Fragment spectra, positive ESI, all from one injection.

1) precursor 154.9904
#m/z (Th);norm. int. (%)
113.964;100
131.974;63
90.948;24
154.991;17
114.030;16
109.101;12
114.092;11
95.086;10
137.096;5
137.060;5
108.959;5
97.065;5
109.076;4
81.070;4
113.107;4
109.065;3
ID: Likely iron adduct ion: FeC4H7N2O+. Retention time: 561 s.

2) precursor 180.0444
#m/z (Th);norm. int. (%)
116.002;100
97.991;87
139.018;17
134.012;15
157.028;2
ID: Likely calcium adduct ion: CaC6H10N3O+. Retention time: 563 s.

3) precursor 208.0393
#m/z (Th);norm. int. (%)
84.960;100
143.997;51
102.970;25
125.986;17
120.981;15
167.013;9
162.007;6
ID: Likely calcium adduct ion: CaC7H10N3O2+. Retention time: 564 s.

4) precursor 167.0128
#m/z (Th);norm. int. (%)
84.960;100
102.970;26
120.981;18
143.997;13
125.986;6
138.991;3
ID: Reads as inorganic or metal-containing ion. Retention time: 567 s.

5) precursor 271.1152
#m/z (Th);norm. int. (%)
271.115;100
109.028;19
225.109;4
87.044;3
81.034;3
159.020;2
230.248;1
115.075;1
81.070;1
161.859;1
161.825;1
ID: Best ion formula, uncertain: C11H20NaO6+. Another ion of the same compound would help confirm this. Retention time: 568 s.
Annotated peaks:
- m/z 271.115 C11H20NaO6+ (precursor)
- m/z 225.109 C10H18NaO4+ loss of CH2O2
- m/z 115.075 C6H11O2+ loss of C5H9NaO4
- m/z 109.028 C6H5O2+ loss of C5H15NaO4
- m/z 87.044 C4H7O2+ loss of C7H13NaO4
- m/z 81.070 C6H9+ loss of C5H11NaO6
- m/z 81.034 C5H5O+ loss of C6H15NaO5

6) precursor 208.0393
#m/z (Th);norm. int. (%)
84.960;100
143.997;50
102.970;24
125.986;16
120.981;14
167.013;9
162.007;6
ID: Likely calcium adduct ion: CaC7H10N3O2+. Retention time: 571 s.

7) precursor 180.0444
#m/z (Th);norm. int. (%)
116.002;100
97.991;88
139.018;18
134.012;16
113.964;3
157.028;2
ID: Likely calcium adduct ion: CaC6H10N3O+. Retention time: 571 s.

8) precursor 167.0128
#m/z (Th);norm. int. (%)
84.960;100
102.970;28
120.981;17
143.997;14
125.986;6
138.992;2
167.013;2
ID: Reads as inorganic or metal-containing ion. Retention time: 573 s.

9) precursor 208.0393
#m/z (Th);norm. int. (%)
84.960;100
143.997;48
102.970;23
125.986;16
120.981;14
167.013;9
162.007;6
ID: Likely calcium adduct ion: CaC7H10N3O2+. Retention time: 577 s.

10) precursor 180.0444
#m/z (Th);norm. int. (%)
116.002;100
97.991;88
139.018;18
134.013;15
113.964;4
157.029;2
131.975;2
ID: Likely calcium adduct ion: CaC6H10N3O+. Retention time: 578 s.

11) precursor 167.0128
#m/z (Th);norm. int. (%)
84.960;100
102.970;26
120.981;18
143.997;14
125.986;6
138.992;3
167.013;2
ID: Reads as inorganic or metal-containing ion. Retention time: 579 s.

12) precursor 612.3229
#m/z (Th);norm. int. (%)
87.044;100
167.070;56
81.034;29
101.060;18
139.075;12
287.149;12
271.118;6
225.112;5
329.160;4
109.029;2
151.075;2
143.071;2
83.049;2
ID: Likely formula C27H46O14 ([M+NH4]+, ion C27H50NO14+). Retention time: 579 s.
Annotated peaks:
- m/z 329.160 C16H25O7+
- m/z 287.149 C14H23O6+
- m/z 271.118 C13H19O6+
- m/z 225.112 C12H17O4+
- m/z 167.070 C9H11O3+
- m/z 139.075 C8H11O2+
- m/z 101.060 C5H9O2+
- m/z 87.044 C4H7O2+
- m/z 81.034 C5H5O+

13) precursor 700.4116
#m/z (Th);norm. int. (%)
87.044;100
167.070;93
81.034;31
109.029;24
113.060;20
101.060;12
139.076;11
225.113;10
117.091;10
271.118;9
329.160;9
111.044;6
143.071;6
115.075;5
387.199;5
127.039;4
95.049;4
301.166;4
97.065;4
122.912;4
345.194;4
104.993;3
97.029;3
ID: Formula candidates: C32H62NO15+ 0.54. If right, neutral C32H58O15, [M+NH4]+. Under C32H62NO15+: peaks explained: 329.160 C16H25O7+, 301.166 C15H25O6+, 271.118 C13H19O6+, 225.113 C12H17O4+, 167.070 C9H11O3+, 143.071 C7H11O3+, 139.076 C8H11O2+, 127.039 C6H7O3+, 117.091 C6H13O2+, 115.075 C6H11O2+, 113.060 C6H9O2+, 111.044 C6H7O2+, 109.029 C6H5O2+, 101.060 C5H9O2+, 97.065 C6H9O+, 95.049 C6H7O+, 87.044 C4H7O2+, 81.034 C5H5O+. Retention time: 581 s.

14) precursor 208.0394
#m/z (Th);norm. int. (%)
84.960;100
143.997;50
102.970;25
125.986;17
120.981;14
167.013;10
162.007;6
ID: Likely calcium adduct ion: CaC7H10N3O2+. Retention time: 584 s.

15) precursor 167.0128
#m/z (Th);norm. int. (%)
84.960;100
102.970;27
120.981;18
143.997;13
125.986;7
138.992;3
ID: Reads as inorganic or metal-containing ion. Retention time: 585 s.

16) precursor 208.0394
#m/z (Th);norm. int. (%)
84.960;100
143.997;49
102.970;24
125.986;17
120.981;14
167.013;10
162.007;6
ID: Likely calcium adduct ion: CaC7H10N3O2+. Retention time: 590 s.

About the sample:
Mass spectrometer: Q Exactive
Study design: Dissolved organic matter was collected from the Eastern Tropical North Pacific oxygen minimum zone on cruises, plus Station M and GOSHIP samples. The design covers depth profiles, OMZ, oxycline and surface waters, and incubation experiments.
Run type: blank
Method: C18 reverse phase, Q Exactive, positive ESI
Data set: Lab ETNP 2017 and 2018
